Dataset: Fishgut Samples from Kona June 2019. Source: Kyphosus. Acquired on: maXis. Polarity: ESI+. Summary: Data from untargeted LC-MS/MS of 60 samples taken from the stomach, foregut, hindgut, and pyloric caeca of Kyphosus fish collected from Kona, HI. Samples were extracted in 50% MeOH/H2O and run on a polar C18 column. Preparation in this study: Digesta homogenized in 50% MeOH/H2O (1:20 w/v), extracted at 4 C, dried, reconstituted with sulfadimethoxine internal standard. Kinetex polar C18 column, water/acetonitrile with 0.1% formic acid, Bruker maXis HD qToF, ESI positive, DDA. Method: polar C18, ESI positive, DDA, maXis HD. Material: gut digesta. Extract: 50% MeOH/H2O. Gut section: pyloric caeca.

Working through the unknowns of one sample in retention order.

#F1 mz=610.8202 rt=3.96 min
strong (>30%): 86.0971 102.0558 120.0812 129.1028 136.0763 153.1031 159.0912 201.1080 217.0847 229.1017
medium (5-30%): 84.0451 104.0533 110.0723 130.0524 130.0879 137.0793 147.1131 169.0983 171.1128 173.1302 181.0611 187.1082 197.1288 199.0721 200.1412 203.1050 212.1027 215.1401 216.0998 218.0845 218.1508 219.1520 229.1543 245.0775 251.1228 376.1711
Low-mass fragments fit 147.1131 C6H15N2O2+, 130.0879 C6H12NO2+, 102.0558 C4H8NO2+, 86.0971 C5H12N+, 84.0451 C4H6NO+.

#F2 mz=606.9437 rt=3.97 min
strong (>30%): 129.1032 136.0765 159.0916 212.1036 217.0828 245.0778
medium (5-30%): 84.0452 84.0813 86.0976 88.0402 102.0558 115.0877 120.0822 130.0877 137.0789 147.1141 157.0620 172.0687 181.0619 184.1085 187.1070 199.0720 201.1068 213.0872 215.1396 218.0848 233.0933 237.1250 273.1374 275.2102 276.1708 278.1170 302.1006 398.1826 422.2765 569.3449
Low-mass fragments fit 130.0877 C6H12NO2+, 115.0877 C5H11N2O+, 102.0558 C4H8NO2+, 88.0402 C3H6NO2+, 86.0976 C5H12N+, 84.0813 C5H10N+, 84.0452 C4H6NO+.

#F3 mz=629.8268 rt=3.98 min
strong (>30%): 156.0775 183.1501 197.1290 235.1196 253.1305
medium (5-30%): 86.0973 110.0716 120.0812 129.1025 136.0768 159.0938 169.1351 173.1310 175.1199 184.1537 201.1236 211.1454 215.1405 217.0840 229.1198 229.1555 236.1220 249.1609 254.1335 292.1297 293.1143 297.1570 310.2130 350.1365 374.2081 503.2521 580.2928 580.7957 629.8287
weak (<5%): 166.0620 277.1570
Low-mass fragments fit 169.1351 C9H17N2O+, 156.0775 C6H10N3O2+, 110.0716 C5H8N3+, 86.0973 C5H12N+.
